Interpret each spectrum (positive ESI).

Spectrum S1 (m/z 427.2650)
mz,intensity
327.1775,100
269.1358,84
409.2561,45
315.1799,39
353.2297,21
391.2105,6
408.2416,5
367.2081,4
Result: Ion formula probably C21H40NaO7+. RT = 3.0 min.
Assigned peaks: 269.1358: C12H22NaO5+ | 315.1799: C16H27O6+ | 327.1775: C15H28NaO6+ | 353.2297: C18H34NaO5+ (loss of C3H6O2) | 367.2081: C18H32NaO6+ (loss of C3H8O) | 409.2561: C21H38NaO6+ (loss of H2O)

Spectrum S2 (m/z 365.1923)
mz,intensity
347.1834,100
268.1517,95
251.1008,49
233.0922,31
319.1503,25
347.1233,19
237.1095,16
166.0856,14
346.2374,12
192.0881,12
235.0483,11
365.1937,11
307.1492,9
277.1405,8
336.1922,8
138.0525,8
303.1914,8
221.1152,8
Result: Ion formula probably C18H30NaO6+. The call may need more than this one scan. Some main peaks are unassigned, so the spectrum may be mixed. RT = 3.1 min

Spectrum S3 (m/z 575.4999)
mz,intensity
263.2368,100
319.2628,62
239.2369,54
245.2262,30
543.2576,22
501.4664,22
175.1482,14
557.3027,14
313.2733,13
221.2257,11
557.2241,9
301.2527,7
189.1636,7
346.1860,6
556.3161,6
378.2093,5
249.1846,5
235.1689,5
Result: Ion formula probably C37H67O4+. RT = 2.9 min.
Assigned peaks: 175.1482: C13H19+ | 189.1636: C14H21+ | 221.2257: C16H29+ | 235.1689: C15H23O2+ | 239.2369: C16H31O+ | 245.2262: C18H29+ | 249.1846: C16H25O2+ | 263.2368: C18H31O+ | 301.2527: C21H33O+ | 313.2733: C19H37O3+ | 319.2628: C21H35O2+ | 501.4664: C34H61O2+ (loss of C3H6O2)

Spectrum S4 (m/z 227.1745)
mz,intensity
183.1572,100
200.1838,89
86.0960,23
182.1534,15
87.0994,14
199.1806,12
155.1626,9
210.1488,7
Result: Ion formula probably C12H23N2O2+. Some main peaks are unassigned, so the spectrum may be mixed. RT = 2.6 min

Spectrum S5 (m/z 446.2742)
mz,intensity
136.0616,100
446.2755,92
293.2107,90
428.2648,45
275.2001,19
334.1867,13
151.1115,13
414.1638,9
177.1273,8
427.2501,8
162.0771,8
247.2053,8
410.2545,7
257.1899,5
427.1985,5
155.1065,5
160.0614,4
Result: Ion formula probably C23H36N5O4+. RT = 2.9 min.
Assigned peaks: 136.0616: C5H6N5+ | 151.1115: C10H15O+ | 155.1065: C9H15O2+ | 160.0614: C7H6N5+ | 162.0771: C7H8N5+ | 177.1273: C12H17O+ | 247.2053: C17H27O+ | 257.1899: C18H25O+ | 275.2001: C18H27O2+ | 293.2107: C18H29O3+ | 334.1867: C16H24N5O3+ | 410.2545: C23H32N5O2+ (loss of 2 H2O) | 428.2648: C23H34N5O3+ (loss of H2O) | 446.2755: C23H36N5O4+ (precursor)

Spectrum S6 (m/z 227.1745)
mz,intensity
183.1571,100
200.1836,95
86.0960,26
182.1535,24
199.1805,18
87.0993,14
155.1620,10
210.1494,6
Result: Ion formula probably C12H23N2O2+. Some main peaks are unassigned, so the spectrum may be mixed. RT = 2.6 min

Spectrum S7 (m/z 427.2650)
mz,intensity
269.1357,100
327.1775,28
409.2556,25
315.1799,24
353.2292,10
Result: Ion formula probably C21H40NaO7+. RT = 3.0 min.
Assigned peaks: 269.1357: C12H22NaO5+ | 315.1799: C16H27O6+ | 327.1775: C15H28NaO6+ | 353.2292: C18H34NaO5+ (loss of C3H6O2) | 409.2556: C21H38NaO6+ (loss of H2O)

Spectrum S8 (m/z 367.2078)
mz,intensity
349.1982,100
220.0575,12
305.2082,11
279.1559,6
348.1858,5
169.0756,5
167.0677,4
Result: Ion formula probably C18H32NaO6+. Another ion of the same compound would help confirm this. RT = 2.7 min.
Assigned peaks: 167.0677: C7H12NaO3+ | 279.1559: C14H24NaO4+ (loss of C4H8O2) | 305.2082: C17H30NaO3+ (loss of CH2O3) | 349.1982: C18H30NaO5+ (loss of H2O)

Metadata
Species: Aspergillus sp. 3G and Phellinus noxius
MS platform: LTQ Orbitrap Elite
Preparation in this study: Coculture extract analysed by LC-MS/MS on an LTQ Orbitrap Elite in positive mode.
Sample: method: positive mode, LTQ Orbitrap Elite; treatment: co-culture with Phellinus noxius; strain: 3G
Title: Aspergillus 3G cocultured with Phellinus noxius
Repository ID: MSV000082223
